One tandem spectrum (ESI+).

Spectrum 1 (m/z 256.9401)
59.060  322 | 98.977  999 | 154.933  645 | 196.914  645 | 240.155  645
Likely inorganic or metal-containing ion. Retention time: 1.3 min.

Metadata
Organism or sample type: Homo sapiens
Preparation in this study: Plasma lipid extraction; UPLC (ACQUITY H-Class) coupled to TripleTOF 5600 mass spectrometer.
Sample: material: plasma
Project: Comparable plasma lipid changes in patients with high-grade cervical intraepithelial neoplasia and patients with cervical cancer
Accession: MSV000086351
